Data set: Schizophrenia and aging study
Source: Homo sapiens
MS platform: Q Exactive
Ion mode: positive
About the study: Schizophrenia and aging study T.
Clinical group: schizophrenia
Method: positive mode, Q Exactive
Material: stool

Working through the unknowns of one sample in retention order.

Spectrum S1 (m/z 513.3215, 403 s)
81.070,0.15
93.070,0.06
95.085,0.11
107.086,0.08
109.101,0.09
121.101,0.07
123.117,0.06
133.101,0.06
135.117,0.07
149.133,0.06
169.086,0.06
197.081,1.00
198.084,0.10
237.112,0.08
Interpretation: Ion C31H45O6+, likely [M+H]+ of C31H44O6; structure open. A better scan would help confirm this.
Peak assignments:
  m/z 81.070 C6H9+
  m/z 93.070 C7H9+
  m/z 95.085 C7H11+
  m/z 107.086 C8H11+
  m/z 109.101 C8H13+
  m/z 121.101 C9H13+
  m/z 123.117 C9H15+
  m/z 133.101 C10H13+
  m/z 135.117 C10H15+
  m/z 149.133 C11H17+
  m/z 169.086 C9H13O3+
  m/z 197.081 C10H13O4+
  m/z 237.112 C13H17O4+

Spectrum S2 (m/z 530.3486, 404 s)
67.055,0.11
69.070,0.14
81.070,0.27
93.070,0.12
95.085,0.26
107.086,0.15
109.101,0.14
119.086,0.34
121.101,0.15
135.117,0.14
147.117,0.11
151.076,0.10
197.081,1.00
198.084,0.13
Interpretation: Ion formula probably C31H48NO6+.
Peak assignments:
  m/z 67.055 C5H7+
  m/z 69.070 C5H9+
  m/z 81.070 C6H9+
  m/z 93.070 C7H9+
  m/z 95.085 C7H11+
  m/z 107.086 C8H11+
  m/z 109.101 C8H13+
  m/z 119.086 C9H11+
  m/z 121.101 C9H13+
  m/z 135.117 C10H15+
  m/z 147.117 C11H15+
  m/z 151.076 C9H11O2+
  m/z 197.081 C10H13O4+

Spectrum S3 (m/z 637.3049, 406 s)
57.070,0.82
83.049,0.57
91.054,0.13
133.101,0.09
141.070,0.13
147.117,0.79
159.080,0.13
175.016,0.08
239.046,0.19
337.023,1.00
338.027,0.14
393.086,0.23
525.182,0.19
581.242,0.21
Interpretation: Ion formula probably C33H51O8P2+.
Candidates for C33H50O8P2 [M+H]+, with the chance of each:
  CC(C)(C)c1ccc(OP2(=O)OCC3(CO2)COP(=O)(Oc2ccc(C(C)(C)C)cc2C(C)(C)C)OC3)c(C(C)(C)C)c1 0.49
  other 0.51
Peak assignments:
  m/z 57.070 C4H9+
  m/z 83.049 C5H7O+
  m/z 91.054 C7H7+
  m/z 133.101 C10H13+
  m/z 141.070 C11H9+
  m/z 147.117 C11H15+
  m/z 159.080 C11H11O+
  m/z 175.016 C6H8O4P+
  m/z 239.046 C11H12O4P+
  m/z 337.023 C11H15O8P2+
  m/z 393.086 C15H23O8P2+
  m/z 525.182 C25H35O8P2+ (loss of C8H16)
  m/z 581.242 C29H43O8P2+ (loss of C4H8)

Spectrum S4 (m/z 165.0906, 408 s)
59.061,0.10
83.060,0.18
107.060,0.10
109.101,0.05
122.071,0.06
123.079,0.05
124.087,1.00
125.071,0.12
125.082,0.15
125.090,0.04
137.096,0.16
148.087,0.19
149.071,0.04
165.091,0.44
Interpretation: Ion formula probably C10H13O2+. A better scan would help confirm this.

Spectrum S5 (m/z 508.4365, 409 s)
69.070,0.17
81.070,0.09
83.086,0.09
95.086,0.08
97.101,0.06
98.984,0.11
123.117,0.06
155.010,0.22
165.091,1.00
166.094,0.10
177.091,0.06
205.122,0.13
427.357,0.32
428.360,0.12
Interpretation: Ion C31H58NO4+, likely [M+NH4]+ of C31H54O4; structure open. Class: Prenol lipids.
Peak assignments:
  m/z 69.070 C5H9+
  m/z 81.070 C6H9+
  m/z 83.086 C6H11+
  m/z 95.086 C7H11+
  m/z 97.101 C7H13+
  m/z 123.117 C9H15+
  m/z 165.091 C10H13O2+
  m/z 177.091 C11H13O2+
  m/z 205.122 C13H17O2+
  m/z 427.357 C29H47O2+ (loss of C2H11NO2)

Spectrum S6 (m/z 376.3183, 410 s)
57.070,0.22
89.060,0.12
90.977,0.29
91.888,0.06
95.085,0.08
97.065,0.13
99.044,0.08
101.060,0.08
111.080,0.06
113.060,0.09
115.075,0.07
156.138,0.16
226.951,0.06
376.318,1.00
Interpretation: Ion formula probably C22H43NNaO2+. Another ion of the same compound would help confirm this.
Peak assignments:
  m/z 57.070 C4H9+
  m/z 95.085 C7H11+
  m/z 97.065 C6H9O+
  m/z 99.044 C5H7O2+
  m/z 101.060 C5H9O2+
  m/z 111.080 C7H11O+
  m/z 113.060 C6H9O2+
  m/z 115.075 C6H11O2+
  m/z 156.138 C9H18NO+
  m/z 376.318 C22H43NNaO2+ (precursor)

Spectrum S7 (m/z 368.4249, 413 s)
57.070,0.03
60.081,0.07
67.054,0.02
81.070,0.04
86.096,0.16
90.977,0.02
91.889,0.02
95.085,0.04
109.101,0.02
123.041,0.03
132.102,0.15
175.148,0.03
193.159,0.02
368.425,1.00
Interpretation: Ion formula probably C25H54N+.

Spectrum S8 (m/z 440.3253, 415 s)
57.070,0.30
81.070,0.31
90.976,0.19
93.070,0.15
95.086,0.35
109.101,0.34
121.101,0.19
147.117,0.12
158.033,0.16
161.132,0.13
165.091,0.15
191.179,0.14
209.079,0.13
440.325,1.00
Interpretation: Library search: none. Formula: undetermined. Fragments with one fitting formula: 165.091 C10H13O2+, 161.132 C12H17+, 147.117 C11H15+, 121.101 C9H13+, 109.101 C8H13+, 95.086 C7H11+, 93.070 C7H9+, 81.070 C6H9+, 57.070 C4H9+.

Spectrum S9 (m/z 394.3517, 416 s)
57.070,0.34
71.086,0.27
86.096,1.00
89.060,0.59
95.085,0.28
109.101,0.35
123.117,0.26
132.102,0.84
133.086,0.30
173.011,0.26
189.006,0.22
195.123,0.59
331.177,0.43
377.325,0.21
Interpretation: Ion formula probably C21H48NO5+. A better scan would help confirm this.
Peak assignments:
  m/z 57.070 C4H9+
  m/z 71.086 C5H11+
  m/z 95.085 C7H11+
  m/z 109.101 C8H13+
  m/z 123.117 C9H15+
  m/z 195.123 C8H19O5+ (loss of C13H29N)
  m/z 377.325 C21H45O5+ (loss of NH3)

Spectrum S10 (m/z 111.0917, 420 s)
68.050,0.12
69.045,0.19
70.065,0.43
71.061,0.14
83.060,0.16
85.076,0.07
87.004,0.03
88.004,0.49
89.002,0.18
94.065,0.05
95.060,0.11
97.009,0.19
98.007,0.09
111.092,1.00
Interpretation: Composition C6H11N2+; not identified further.
Peak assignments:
  m/z 68.050 C4H6N+ (loss of C2H5N)
  m/z 69.045 C3H5N2+ (loss of C3H6)
  m/z 70.065 C4H8N+ (loss of C2H3N)
  m/z 71.061 C3H7N2+ (loss of C3H4)
  m/z 83.060 C4H7N2+ (loss of C2H4)
  m/z 85.076 C4H9N2+ (loss of C2H2)
  m/z 94.065 C6H8N+ (loss of NH3)
  m/z 95.060 C5H7N2+ (loss of CH4)
  m/z 111.092 C6H11N2+ (precursor)

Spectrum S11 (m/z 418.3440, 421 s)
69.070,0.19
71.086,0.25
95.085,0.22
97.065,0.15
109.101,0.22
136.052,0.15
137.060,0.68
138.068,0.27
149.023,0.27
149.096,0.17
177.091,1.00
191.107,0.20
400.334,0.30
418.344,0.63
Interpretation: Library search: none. Tentative formulas, best first: C23H49NO3P+ (93% of fragment height). Precursor loses H2O to 400.334. Fragments with one fitting formula: 149.096 C10H13O+, 137.060 C8H9O2+, 109.101 C8H13+, 97.065 C6H9O+, 95.085 C7H11+, 71.086 C5H11+, 69.070 C5H9+.

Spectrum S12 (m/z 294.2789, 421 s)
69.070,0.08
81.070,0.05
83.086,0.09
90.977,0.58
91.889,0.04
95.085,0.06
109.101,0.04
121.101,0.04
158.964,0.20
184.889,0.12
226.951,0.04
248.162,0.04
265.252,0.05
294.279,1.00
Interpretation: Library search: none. Formula: undetermined. Fragments with one fitting formula: 121.101 C9H13+, 109.101 C8H13+, 95.085 C7H11+, 83.086 C6H11+, 81.070 C6H9+, 69.070 C5H9+.

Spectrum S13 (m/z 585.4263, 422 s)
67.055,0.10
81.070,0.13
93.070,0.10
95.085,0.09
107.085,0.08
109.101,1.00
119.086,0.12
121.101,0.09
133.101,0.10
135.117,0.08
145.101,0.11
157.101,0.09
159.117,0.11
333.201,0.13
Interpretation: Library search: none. Formula: undetermined. Fragments with one fitting formula: 159.117 C12H15+, 157.101 C12H13+, 145.101 C11H13+, 135.117 C10H15+, 133.101 C10H13+, 121.101 C9H13+, 119.086 C9H11+, 109.101 C8H13+, 107.085 C8H11+, 95.085 C7H11+, 93.070 C7H9+, 81.070 C6H9+, 67.055 C5H7+.

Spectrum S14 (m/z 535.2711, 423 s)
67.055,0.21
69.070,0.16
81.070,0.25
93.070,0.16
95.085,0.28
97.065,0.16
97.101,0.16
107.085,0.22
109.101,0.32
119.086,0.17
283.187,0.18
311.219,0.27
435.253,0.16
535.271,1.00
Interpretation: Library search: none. Formula: undetermined. Fragments with one fitting formula: 119.086 C9H11+, 109.101 C8H13+, 107.085 C8H11+, 97.101 C7H13+, 97.065 C6H9O+, 95.085 C7H11+, 93.070 C7H9+, 81.070 C6H9+, 69.070 C5H9+, 67.055 C5H7+.

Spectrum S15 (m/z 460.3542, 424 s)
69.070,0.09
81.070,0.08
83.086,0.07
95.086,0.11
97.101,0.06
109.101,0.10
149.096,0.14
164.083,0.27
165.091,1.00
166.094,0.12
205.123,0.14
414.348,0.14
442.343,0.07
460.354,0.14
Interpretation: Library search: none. Tentative formulas, best first: C25H51NO4P+ (88% of fragment height); C27H46N3O3+ (88% of fragment height). If right, neutral C25H50NO4P, [M+H]+. Under C25H51NO4P+: main product ions: 442.343 C25H49NO3P+, 149.096 C10H13O+, 109.101 C8H13+, 97.101 C7H13+, 95.086 C7H11+, 83.086 C6H11+, 81.070 C6H9+, 69.070 C5H9+. Precursor loses CH2O2 to 414.348.

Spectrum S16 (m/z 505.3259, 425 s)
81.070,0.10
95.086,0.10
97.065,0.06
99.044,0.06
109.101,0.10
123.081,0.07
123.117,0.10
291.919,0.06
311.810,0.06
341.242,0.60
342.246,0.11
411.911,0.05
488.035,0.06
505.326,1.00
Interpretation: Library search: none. Formula: undetermined. Fragments with one fitting formula: 123.117 C9H15+, 123.081 C8H11O+, 109.101 C8H13+, 99.044 C5H7O2+, 97.065 C6H9O+, 95.086 C7H11+, 81.070 C6H9+.

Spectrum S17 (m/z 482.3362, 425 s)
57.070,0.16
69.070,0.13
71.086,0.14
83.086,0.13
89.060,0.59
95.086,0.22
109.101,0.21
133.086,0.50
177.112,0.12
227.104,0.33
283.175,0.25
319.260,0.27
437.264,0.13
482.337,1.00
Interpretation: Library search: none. Formula: undetermined. Fragments with one fitting formula: 133.086 C6H13O3+, 109.101 C8H13+, 95.086 C7H11+, 89.060 C4H9O2+, 83.086 C6H11+, 71.086 C5H11+, 69.070 C5H9+, 57.070 C4H9+. Possible markers: 133.086 (polyethylene glycol unit), 89.060 (polyethylene glycol unit).

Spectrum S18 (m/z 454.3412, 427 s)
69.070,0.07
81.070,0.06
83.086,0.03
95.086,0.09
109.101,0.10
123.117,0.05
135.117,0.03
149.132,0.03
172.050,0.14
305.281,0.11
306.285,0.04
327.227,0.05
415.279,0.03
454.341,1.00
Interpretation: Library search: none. Formula: undetermined. Fragments with one fitting formula: 149.132 C11H17+, 135.117 C10H15+, 123.117 C9H15+, 109.101 C8H13+, 95.086 C7H11+, 83.086 C6H11+, 81.070 C6H9+, 69.070 C5H9+.

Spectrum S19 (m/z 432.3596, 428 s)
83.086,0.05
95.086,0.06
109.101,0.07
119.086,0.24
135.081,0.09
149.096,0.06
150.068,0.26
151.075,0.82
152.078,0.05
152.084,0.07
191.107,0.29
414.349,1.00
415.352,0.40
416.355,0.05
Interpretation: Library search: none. Formula: undetermined. Precursor loses H2O to 414.349. Fragments with one fitting formula: 149.096 C10H13O+, 135.081 C9H11O+, 119.086 C9H11+, 109.101 C8H13+, 95.086 C7H11+.

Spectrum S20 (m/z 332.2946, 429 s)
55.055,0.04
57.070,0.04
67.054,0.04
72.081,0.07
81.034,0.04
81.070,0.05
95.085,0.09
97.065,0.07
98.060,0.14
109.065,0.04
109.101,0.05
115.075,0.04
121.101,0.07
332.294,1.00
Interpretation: A weak lead: FA 18:3 amide of pyrrolidine, C22H37NO, [M+H]+.
Peak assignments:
  m/z 55.055 C4H7+
  m/z 57.070 C4H9+
  m/z 67.054 C5H7+
  m/z 72.081 C4H10N+
  m/z 81.034 C5H5O+
  m/z 81.070 C6H9+
  m/z 95.085 C7H11+
  m/z 97.065 C6H9O+
  m/z 98.060 C5H8NO+
  m/z 109.065 C7H9O+
  m/z 109.101 C8H13+
  m/z 121.101 C9H13+
  m/z 332.294 C22H38NO+ (precursor)

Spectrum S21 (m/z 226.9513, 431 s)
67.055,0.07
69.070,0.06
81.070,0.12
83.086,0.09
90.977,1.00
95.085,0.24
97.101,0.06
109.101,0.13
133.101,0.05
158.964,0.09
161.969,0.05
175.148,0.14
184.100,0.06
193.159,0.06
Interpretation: Likely salt cluster ion: C3HO4F3Na3+.

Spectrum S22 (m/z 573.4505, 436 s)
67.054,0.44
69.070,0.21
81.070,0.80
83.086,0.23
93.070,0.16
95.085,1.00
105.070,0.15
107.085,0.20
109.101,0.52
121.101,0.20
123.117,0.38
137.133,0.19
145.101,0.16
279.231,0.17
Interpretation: Ion formula probably C34H62NaO5+. This spectrum alone may not be enough to confirm it.
Peak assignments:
  m/z 67.054 C5H7+
  m/z 69.070 C5H9+
  m/z 81.070 C6H9+
  m/z 83.086 C6H11+
  m/z 93.070 C7H9+
  m/z 95.085 C7H11+
  m/z 105.070 C8H9+
  m/z 107.085 C8H11+
  m/z 109.101 C8H13+
  m/z 121.101 C9H13+
  m/z 123.117 C9H15+
  m/z 137.133 C10H17+
  m/z 145.101 C11H13+
  m/z 279.231 C18H31O2+

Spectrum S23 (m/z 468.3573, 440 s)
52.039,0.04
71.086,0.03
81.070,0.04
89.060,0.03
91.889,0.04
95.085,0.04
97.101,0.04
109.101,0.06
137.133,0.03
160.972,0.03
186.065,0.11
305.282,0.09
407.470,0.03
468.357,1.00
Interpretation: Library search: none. Formula: undetermined. Fragments with one fitting formula: 137.133 C10H17+, 109.101 C8H13+, 97.101 C7H13+, 95.085 C7H11+, 89.060 C4H9O2+, 81.070 C6H9+, 71.086 C5H11+. Possible markers: 89.060 (polyethylene glycol unit).

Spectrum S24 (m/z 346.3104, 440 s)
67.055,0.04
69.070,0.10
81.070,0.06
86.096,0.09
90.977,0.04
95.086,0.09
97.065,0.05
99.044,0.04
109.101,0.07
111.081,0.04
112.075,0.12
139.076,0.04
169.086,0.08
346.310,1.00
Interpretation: Ion C23H40NO+, likely [M+H]+ of C23H39NO; structure open.
Peak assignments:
  m/z 67.055 C5H7+
  m/z 69.070 C5H9+
  m/z 81.070 C6H9+
  m/z 86.096 C5H12N+
  m/z 95.086 C7H11+
  m/z 97.065 C6H9O+
  m/z 109.101 C8H13+
  m/z 111.081 C7H11O+
  m/z 112.075 C6H10NO+
  m/z 346.310 C23H40NO+ (precursor)

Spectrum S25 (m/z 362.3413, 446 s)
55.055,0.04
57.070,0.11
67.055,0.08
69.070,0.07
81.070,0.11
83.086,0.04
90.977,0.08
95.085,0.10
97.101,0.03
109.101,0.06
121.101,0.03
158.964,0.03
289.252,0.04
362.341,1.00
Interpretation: A weak lead: FA 20:3 amide of isobutylamine, C24H43NO, [M+H]+.
Peak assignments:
  m/z 55.055 C4H7+
  m/z 57.070 C4H9+
  m/z 67.055 C5H7+
  m/z 69.070 C5H9+
  m/z 81.070 C6H9+
  m/z 83.086 C6H11+
  m/z 95.085 C7H11+
  m/z 97.101 C7H13+
  m/z 109.101 C8H13+
  m/z 121.101 C9H13+
  m/z 289.252 C20H33O+ (loss of C4H11N)
  m/z 362.341 C24H44NO+ (precursor)

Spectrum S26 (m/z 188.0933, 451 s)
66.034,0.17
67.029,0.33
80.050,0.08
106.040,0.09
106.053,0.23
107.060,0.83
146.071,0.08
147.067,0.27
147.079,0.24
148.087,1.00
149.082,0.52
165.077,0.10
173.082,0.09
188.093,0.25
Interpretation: Ion formula probably C9H10N5+. May be an in-source fragment.
Peak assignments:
  m/z 66.034 C4H4N+ (loss of C5H6N4)
  m/z 67.029 C3H3N2+ (loss of C6H7N3)
  m/z 80.050 C5H6N+ (loss of C4H4N4)
  m/z 106.040 C5H4N3+ (loss of C4H6N2)
  m/z 106.053 C6H6N2+•
  m/z 107.060 C6H7N2+ (loss of C3H3N3)
  m/z 146.071 C8H8N3+ (loss of CH2N2)
  m/z 147.067 C7H7N4+ (loss of C2H3N)
  m/z 147.079 C8H9N3+•
  m/z 148.087 C8H10N3+ (loss of CN2)
  m/z 149.082 C7H9N4+ (loss of C2HN)
  m/z 188.093 C9H10N5+ (precursor)

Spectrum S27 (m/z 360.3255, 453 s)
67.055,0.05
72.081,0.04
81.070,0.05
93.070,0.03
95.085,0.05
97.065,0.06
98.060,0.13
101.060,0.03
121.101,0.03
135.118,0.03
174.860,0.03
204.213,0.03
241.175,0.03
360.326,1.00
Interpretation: A weak lead: FA 20:3 amide of pyrrolidine, C24H41NO, [M+H]+.
Peak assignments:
  m/z 67.055 C5H7+
  m/z 72.081 C4H10N+
  m/z 81.070 C6H9+
  m/z 93.070 C7H9+
  m/z 95.085 C7H11+
  m/z 97.065 C6H9O+
  m/z 98.060 C5H8NO+
  m/z 121.101 C9H13+
  m/z 135.118 C10H15+
  m/z 360.326 C24H42NO+ (precursor)

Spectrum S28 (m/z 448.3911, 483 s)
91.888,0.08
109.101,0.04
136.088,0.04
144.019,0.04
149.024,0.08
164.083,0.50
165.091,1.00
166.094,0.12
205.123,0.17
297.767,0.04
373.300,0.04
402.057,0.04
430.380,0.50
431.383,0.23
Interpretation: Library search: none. Tentative formulas, best first: C25H55NO3P+ (60% of fragment height). Precursor loses H2O to 430.380. Fragments with one fitting formula: 165.091 C10H13O2+.

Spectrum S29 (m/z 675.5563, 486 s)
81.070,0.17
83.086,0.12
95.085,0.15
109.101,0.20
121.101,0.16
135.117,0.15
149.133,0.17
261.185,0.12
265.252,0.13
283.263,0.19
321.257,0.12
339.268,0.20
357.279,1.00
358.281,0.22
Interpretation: Ion C42H75O6+, likely [M+H]+ of C42H74O6; structure open. Class: Steroids and steroid derivatives.
Candidates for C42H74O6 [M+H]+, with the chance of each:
  CCCCCCC(O)CCCCCCCCCCC(=O)OC1CCC2(C)C(CCC3C2CC(O)C2(C)C(C(C)CCC(=O)O)CCC32)C1 (in silico) 0.08
  CCCCCCC(O)CCCCCCCCCCC(=O)OC1CCC2(C)C(C1)CC(O)C1C2CCC2(C)C(C(C)CCC(=O)O)CCC12 (in silico) 0.06
  other 0.86
Peak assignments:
  m/z 81.070 C6H9+
  m/z 83.086 C6H11+
  m/z 95.085 C7H11+
  m/z 109.101 C8H13+
  m/z 121.101 C9H13+
  m/z 135.117 C10H15+
  m/z 149.133 C11H17+
  m/z 261.185 C17H25O2+
  m/z 265.252 C18H33O+
  m/z 283.263 C18H35O2+
  m/z 321.257 C24H33+
  m/z 339.268 C24H35O+
  m/z 357.279 C24H37O2+
